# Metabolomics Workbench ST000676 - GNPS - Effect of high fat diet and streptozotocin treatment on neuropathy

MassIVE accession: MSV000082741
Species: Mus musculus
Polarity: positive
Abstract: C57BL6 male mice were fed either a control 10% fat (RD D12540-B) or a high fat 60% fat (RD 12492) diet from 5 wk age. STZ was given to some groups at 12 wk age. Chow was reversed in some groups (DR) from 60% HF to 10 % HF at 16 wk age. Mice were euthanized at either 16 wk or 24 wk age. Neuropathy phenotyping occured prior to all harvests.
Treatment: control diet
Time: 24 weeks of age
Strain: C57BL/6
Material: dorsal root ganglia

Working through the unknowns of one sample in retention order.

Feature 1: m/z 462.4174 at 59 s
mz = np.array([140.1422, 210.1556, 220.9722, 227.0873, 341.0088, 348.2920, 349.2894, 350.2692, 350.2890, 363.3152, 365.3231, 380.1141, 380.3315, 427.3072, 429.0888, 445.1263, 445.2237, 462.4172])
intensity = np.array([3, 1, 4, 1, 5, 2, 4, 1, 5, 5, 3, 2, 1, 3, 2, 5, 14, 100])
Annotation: Low-mass fragments fit 140.1422 C9H18N+. Formula: undetermined. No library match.

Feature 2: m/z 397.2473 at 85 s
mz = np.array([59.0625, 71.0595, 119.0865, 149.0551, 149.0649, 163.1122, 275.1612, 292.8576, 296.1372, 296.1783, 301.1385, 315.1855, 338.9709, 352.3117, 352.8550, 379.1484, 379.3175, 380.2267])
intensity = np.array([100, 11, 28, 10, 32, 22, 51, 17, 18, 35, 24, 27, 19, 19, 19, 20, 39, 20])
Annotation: Low-mass fragments fit 119.0865 C9H11+, 71.0595 C3H7N2+. Formula: undetermined. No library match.

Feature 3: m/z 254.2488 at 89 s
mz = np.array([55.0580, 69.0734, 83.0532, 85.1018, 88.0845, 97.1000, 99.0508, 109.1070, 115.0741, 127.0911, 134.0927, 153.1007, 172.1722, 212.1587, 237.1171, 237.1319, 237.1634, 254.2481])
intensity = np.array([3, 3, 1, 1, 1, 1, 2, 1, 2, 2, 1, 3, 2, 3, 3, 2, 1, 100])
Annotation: Low-mass fragments fit 85.1018 C6H13+. Formula: undetermined. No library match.

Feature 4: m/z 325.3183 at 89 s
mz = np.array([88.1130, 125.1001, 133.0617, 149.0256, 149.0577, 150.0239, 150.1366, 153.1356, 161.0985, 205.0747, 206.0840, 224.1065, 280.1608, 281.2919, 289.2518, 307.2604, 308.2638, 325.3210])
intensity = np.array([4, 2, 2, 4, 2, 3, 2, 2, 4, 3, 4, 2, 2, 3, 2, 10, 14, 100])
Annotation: Low-mass fragments fit 88.1130 C5H14N+. Formula: undetermined. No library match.

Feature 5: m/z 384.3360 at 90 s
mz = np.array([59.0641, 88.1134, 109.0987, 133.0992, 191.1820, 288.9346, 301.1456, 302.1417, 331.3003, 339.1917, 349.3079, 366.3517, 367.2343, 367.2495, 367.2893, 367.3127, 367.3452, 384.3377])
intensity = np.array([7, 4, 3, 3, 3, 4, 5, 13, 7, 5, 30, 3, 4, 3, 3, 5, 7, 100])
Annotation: Low-mass fragments fit 88.1134 C5H14N+. Formula: undetermined. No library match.

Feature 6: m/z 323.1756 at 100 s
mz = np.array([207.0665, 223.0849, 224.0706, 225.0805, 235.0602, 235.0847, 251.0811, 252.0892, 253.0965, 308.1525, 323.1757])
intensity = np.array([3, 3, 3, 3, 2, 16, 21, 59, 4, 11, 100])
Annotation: [M+H]+ of C20H22N2O2; a weak lead is 1-(methylamino)-4-(pentylamino)anthracene-9,10-dione, CCCCCNc1ccc(NC)c2c1C(=O)c1ccccc1C2=O or something close to it. Likely class: Anthracenes. Confidence 0.52.
Peaks:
  224.0706 C14H10NO2+ loss of C6H13N
  251.0811 C15H11N2O2+ loss of C5H12
  253.0965 C15H13N2O2+ loss of C5H10
  323.1757 C20H23N2O2+ precursor
Candidates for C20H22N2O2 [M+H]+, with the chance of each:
  1-(methylamino)-4-(pentylamino)anthracene-9,10-dione, CCCCCNc1ccc(NC)c2c1C(=O)c1ccccc1C2=O: 0.30
  none of these: 0.70

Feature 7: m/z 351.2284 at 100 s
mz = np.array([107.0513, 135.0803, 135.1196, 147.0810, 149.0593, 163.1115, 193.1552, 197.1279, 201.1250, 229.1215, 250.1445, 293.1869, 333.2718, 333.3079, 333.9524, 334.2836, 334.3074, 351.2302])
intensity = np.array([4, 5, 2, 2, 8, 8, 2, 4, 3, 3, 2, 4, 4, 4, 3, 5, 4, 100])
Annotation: Tentative formulas, best first: C19H31N2O4+ 0.25. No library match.

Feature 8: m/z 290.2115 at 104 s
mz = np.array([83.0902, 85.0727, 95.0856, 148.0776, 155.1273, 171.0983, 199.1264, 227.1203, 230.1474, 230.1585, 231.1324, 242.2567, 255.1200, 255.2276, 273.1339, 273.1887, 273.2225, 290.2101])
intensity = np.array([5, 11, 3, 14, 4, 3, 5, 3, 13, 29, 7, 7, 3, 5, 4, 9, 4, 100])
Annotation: Tentative composition C18H28NO2+.

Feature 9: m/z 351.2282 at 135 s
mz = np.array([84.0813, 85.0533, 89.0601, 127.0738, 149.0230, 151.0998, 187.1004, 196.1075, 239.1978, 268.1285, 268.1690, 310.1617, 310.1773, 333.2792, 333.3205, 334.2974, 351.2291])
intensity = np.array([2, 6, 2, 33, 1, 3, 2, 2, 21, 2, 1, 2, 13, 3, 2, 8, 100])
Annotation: Low-mass fragments fit 89.0601 C4H9O2+, 84.0813 C5H10N+. Formula: undetermined. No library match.

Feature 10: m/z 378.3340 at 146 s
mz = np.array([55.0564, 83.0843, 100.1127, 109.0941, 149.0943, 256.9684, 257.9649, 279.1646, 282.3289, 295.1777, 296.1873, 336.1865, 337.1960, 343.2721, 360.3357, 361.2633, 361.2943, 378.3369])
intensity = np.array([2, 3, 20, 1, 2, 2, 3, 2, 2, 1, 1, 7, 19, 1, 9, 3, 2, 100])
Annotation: Low-mass fragments fit 100.1127 C6H14N+, 83.0843 C6H11+. Formula: undetermined. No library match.

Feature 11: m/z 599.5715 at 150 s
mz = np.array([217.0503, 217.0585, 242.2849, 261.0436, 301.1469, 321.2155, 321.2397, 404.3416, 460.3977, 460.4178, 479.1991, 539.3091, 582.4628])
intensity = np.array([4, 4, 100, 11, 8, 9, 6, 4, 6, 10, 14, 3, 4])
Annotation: Tentative formulas, best first: C36H75N2O4+ 0.29. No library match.

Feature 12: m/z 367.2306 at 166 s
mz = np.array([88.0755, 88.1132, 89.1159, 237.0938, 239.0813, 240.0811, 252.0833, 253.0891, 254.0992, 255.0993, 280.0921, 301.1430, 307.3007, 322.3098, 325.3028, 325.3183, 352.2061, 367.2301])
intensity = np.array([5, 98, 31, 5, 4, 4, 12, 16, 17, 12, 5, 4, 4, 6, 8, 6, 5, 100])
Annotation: Low-mass fragments fit 88.1132 C5H14N+, 88.0755 C4H10NO+. Formula: undetermined. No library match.

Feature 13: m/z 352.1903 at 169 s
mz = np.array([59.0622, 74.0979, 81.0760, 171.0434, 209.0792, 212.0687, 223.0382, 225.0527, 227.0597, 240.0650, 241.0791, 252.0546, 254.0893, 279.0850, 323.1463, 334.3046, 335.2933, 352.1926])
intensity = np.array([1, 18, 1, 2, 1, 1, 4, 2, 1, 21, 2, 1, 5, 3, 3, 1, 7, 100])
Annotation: Tentative composition C22H26NO3+.

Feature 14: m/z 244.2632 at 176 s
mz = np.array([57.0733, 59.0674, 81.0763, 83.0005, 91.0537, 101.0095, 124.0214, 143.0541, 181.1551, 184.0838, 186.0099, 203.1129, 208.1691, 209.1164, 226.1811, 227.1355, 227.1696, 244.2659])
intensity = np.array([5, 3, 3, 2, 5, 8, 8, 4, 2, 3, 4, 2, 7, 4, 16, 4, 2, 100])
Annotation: Tentative composition C15H34NO+.

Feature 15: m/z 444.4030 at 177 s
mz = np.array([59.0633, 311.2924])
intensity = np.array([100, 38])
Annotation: Tentative composition C26H54NO4+.

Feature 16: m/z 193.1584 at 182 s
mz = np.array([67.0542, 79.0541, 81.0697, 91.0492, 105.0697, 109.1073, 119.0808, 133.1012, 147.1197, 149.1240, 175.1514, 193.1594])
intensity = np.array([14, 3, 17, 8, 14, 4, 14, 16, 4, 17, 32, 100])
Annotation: Ion formula C13H21O+; adduct and structure open. May be an in-source fragment.

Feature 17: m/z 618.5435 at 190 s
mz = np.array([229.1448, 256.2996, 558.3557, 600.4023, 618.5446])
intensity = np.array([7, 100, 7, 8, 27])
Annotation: Tentative formulas, best first: C39H72NO4+ 0.38. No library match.

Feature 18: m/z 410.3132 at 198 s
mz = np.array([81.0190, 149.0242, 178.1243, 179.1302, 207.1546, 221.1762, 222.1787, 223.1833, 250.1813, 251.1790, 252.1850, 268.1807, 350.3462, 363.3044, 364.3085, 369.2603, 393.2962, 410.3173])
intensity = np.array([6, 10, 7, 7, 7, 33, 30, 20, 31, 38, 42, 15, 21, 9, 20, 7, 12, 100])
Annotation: Neutral losses: CH2O2 to 364.3085. Formula: undetermined. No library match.

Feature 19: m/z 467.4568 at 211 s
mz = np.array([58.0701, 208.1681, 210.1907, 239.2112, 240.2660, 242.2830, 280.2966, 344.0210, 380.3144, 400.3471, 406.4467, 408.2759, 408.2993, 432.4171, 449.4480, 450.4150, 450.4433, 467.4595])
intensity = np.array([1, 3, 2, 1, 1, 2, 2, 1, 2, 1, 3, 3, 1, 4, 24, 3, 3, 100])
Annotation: Neutral losses: H2O to 449.4480. Tentative formulas, best first: C29H59N2O2+ 0.73. The first would be C29H58N2O2 as [M+H]+. Assuming C29H59N2O2+: assigned ions: 449.4480 C29H57N2O+, 432.4171 C29H54NO+, 242.2830 C16H36N+, 239.2112 C14H27N2O+. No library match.

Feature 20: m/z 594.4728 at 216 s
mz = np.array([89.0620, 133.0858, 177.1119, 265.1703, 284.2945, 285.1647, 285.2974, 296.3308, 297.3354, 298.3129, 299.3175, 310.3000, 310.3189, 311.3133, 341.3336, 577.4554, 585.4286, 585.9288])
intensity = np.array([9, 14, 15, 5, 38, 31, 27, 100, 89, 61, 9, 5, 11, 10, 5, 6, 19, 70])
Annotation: Tentative composition C35H64NO6+. Confidence 0.69.
Peaks:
  284.2945 C18H38NO+
  285.1647 C22H21+
  296.3308 C20H42N+
  298.3129 C19H40NO+

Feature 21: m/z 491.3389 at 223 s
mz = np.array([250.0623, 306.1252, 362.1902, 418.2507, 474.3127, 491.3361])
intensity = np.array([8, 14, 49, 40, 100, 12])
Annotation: Neutral losses: NH3 to 474.3127. Tentative formulas, best first: C28H48N2O3P+ 0.11. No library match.

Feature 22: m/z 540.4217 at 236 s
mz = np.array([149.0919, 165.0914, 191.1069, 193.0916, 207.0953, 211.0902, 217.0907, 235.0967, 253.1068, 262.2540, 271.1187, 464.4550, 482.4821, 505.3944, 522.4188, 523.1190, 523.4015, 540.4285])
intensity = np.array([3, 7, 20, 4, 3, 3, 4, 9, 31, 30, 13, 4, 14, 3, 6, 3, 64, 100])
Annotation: Tentative composition C31H58NO6+. Confidence 0.69.
Peaks:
  165.0914 C10H13O2+
  191.1069 C12H15O2+
  235.0967 C13H15O4+
  253.1068 C13H17O5+
  262.2540 C18H32N+
  271.1187 C13H19O6+
  522.4188 C31H56NO5+ loss of H2O
  523.4015 C31H55O6+ loss of NH3
  540.4285 C31H58NO6+ precursor

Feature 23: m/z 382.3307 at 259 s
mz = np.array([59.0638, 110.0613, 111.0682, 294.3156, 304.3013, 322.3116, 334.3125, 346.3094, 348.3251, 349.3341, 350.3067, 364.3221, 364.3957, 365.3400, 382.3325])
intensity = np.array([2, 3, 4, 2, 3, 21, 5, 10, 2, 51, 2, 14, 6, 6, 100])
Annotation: C23H44NO3+; most likely C23H43NO3 as [M+H]+. No structure assigned.

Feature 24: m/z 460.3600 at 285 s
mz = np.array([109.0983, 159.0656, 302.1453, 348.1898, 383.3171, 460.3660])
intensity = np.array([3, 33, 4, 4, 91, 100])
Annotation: Tentative composition C25H50NO6+.
Peaks:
  159.0656 C7H11O4+
  383.3171 C23H43O4+ loss of C2H7NO2
  460.3660 C25H50NO6+ precursor

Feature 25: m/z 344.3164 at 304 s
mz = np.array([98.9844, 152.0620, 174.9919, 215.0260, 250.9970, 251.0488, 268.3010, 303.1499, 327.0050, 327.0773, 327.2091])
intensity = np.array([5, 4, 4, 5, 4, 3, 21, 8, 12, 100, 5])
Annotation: Tentative composition C20H42NO3+. Much of the strong signal is not assigned to this ion.
